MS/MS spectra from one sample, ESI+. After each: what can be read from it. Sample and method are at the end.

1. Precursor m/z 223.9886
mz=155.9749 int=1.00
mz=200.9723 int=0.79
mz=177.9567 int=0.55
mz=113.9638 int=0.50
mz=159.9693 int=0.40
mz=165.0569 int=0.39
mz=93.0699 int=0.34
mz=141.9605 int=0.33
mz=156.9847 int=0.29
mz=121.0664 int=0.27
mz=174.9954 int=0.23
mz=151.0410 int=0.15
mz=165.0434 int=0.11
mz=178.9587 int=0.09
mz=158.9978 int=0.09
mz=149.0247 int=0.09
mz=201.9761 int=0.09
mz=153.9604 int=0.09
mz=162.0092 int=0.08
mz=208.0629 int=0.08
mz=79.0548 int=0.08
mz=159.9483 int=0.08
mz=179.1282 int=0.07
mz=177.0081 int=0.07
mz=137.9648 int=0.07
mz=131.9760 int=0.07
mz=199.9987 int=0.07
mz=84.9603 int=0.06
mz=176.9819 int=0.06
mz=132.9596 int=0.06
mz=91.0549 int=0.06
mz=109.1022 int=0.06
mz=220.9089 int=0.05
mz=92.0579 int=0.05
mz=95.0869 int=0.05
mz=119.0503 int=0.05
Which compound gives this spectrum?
Reads as inorganic or metal-containing ion. Estimated probability 0.80. RT 1.1 min.

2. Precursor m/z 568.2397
mz=167.0704 int=1.00 C9H11O3+
mz=341.1392 int=0.67 C20H21O5+
mz=187.0782 int=0.38
mz=281.1219 int=0.34 C11H21O8+
mz=309.1168 int=0.29 C12H21O9+
mz=342.1486 int=0.27
mz=140.0697 int=0.22
mz=161.0614 int=0.21
mz=175.0769 int=0.10
mz=191.0734 int=0.08
mz=353.1422 int=0.07
mz=343.1547 int=0.07
mz=124.8771 int=0.07
mz=209.9812 int=0.06
mz=249.0943 int=0.06
mz=294.9227 int=0.06
mz=129.0708 int=0.06 C10H9+
mz=265.1386 int=0.06
Identity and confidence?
Ion formula probably C27H38NO12+. This ion alone may not settle the call. Estimated probability 0.83. RT 2.6 min.

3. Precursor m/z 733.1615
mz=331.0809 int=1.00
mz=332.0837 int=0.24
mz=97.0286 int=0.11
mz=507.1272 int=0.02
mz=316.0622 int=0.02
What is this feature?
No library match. Formula candidates: C33H33O19+ (score 0.87, explains 76%); C31H34NaO19+ (score 0.11, explains 81%). The first would be C33H32O19 as [M+H]+. Assuming C33H33O19+: peaks explained: 331.0809 C17H15O7+, 97.0286 C5H5O2+. RT 3.2 min.

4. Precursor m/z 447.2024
mz=133.0649 int=1.00 C9H9O+
mz=134.0683 int=0.11
mz=112.9998 int=0.11
mz=169.0289 int=0.09
mz=335.2633 int=0.08
mz=105.0706 int=0.06 C8H9+
mz=81.0705 int=0.04
mz=261.2247 int=0.03
mz=95.0860 int=0.03
mz=189.1488 int=0.03
mz=279.1258 int=0.03
mz=93.0704 int=0.02
Best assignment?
Ion C24H31O8+, likely [M+H]+ of C24H30O8; structure open. This scan alone may not settle the call. Estimated probability 0.72. RT 4.5 min.

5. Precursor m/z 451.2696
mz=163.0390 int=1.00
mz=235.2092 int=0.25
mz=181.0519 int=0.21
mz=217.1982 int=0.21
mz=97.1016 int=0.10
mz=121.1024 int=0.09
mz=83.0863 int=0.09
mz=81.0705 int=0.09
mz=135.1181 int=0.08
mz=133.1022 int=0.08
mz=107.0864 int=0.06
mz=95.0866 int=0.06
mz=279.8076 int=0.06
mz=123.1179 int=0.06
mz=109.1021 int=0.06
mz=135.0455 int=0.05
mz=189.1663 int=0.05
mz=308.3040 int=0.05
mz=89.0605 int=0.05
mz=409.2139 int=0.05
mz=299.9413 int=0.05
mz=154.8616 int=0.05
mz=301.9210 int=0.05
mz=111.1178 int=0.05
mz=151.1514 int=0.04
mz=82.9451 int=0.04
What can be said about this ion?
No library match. Formula: undetermined. Fragments with one fitting formula: 133.1022 C10H13+, 109.1021 C8H13+, 107.0864 C8H11+, 97.1016 C7H13+, 83.0863 C6H11+, 81.0705 C6H9+. RT 4.7 min.

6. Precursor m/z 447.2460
mz=447.2479 int=1.00 C20H41NaO7P+ precursor
mz=134.9819 int=0.37 CH5NaO4P+
mz=313.2731 int=0.25 C19H37O3+
mz=337.2739 int=0.20
mz=169.0261 int=0.17
mz=194.1176 int=0.09
mz=95.0857 int=0.08 C7H11+
mz=81.0702 int=0.08 C6H9+
mz=293.1726 int=0.08
mz=112.9997 int=0.07
mz=314.2820 int=0.06
mz=353.2727 int=0.06
mz=209.0219 int=0.06
mz=192.1408 int=0.06
mz=123.1181 int=0.05
mz=429.2446 int=0.05
mz=109.1023 int=0.04
mz=89.0605 int=0.04 C4H9O2+
mz=85.1021 int=0.04 C6H13+
mz=415.2300 int=0.04
mz=97.1018 int=0.04 C7H13+
mz=210.1508 int=0.03
mz=164.1448 int=0.02
mz=101.0608 int=0.02 C5H9O2+
mz=83.0863 int=0.02 C6H11+
mz=238.1461 int=0.02
mz=107.0864 int=0.02 C8H11+
mz=93.0704 int=0.02 C7H9+
mz=100.0765 int=0.02
mz=133.0871 int=0.02
mz=181.0502 int=0.01
mz=176.9947 int=0.01
mz=362.2909 int=0.01
mz=245.2303 int=0.01
mz=161.1342 int=0.01
mz=165.1288 int=0.01
Which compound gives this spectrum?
Tentatively CCCCCCCCCCCCCCCC(=O)OCC(O)COP(=O)(O)OC or a related isomer (C20H41O7P, [M+Na]+). Class: Glycerophospholipids. Estimated probability 0.51. RT 5.4 min.
Ranked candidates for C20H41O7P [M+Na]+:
  CCCCCCCCCCCCCCCC(=O)OCC(O)COP(=O)(O)OC: 0.41
  CCCCCCCCCCCCCCCC(=O)OC(CO)COP(=O)(O)OC (in silico): 0.03
  not listed: 0.56

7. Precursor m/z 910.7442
mz=378.1915 int=1.00 C20H28NO6+
mz=95.0856 int=0.72 C7H11+
mz=81.0702 int=0.60 C6H9+
mz=332.1846 int=0.57 C19H26NO4+
mz=93.0702 int=0.49 C7H9+
mz=109.1015 int=0.36 C8H13+
mz=121.1023 int=0.31
mz=360.1867 int=0.31 C28H24+•
mz=79.0550 int=0.29 C6H7+
mz=107.0866 int=0.29 C8H11+
mz=314.1797 int=0.28
mz=147.1187 int=0.26
mz=597.4986 int=0.26
mz=119.0870 int=0.25
mz=599.5135 int=0.22
mz=135.1185 int=0.22
mz=105.0712 int=0.21
mz=149.1345 int=0.21
mz=145.1030 int=0.20
mz=613.4875 int=0.17
mz=261.2230 int=0.14 C18H29O+
mz=447.3532 int=0.11
mz=161.1339 int=0.11
mz=83.0865 int=0.11 C6H11+
mz=97.1021 int=0.11 C7H13+
mz=133.1022 int=0.10 C10H13+
mz=344.1523 int=0.10
mz=123.1179 int=0.10
mz=379.2007 int=0.09
mz=91.0548 int=0.09 C7H7+
mz=333.1917 int=0.08 C16H29O7+
mz=117.0917 int=0.08 C6H13O2+
mz=337.2793 int=0.08
mz=286.1827 int=0.08
mz=133.0871 int=0.08
mz=102.0683 int=0.08
Which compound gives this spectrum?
The ion is C57H100NO7+. This scan alone may not settle the call. Estimated probability 0.93. RT 6.4 min.

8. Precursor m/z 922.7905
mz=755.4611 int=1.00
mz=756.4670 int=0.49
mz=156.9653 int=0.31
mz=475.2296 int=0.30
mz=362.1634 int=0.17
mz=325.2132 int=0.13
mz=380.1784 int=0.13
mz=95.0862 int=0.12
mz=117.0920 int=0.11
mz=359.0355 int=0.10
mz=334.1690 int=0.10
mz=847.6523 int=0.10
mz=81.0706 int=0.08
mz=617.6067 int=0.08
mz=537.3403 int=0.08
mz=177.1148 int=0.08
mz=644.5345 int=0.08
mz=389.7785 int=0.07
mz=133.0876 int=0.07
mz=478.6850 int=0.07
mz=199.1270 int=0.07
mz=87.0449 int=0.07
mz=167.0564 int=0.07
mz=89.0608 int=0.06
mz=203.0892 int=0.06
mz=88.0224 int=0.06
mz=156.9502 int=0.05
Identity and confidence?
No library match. Formula: undetermined. Fragments with one fitting formula: 117.0920 C6H13O2+, 95.0862 C7H11+, 87.0449 C4H7O2+, 81.0706 C6H9+. RT 6.7 min.

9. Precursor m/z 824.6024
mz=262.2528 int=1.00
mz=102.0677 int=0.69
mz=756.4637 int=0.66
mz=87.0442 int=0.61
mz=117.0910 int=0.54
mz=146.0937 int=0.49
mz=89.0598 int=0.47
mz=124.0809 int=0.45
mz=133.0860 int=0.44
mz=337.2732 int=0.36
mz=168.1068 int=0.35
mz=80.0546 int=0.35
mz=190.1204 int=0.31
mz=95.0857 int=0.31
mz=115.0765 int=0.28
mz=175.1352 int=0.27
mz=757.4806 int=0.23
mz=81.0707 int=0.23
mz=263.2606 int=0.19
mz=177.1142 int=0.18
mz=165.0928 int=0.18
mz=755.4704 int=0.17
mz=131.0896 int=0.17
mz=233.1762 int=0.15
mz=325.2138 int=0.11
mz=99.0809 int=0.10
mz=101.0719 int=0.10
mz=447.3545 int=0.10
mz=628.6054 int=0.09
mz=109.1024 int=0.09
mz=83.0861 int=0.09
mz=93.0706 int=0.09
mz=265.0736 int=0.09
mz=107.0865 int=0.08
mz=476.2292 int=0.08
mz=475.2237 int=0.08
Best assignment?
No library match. Formula: undetermined. Fragments with one fitting formula: 107.0865 C8H11+, 101.0719 C4H9N2O+, 99.0809 C6H11O+, 95.0857 C7H11+, 93.0706 C7H9+, 89.0598 C4H9O2+, 87.0442 C4H7O2+, 83.0861 C6H11+, 81.0707 C6H9+. Possible markers: 89.0598 (polyethylene glycol unit). RT 6.7 min.

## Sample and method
Species: Zea mays
Mass spectrometer: Q-Exactive
Preparation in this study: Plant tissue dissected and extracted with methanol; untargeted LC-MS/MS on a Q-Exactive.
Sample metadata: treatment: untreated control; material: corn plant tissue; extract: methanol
Study: Corn-Bacillus Interaction V
Keywords: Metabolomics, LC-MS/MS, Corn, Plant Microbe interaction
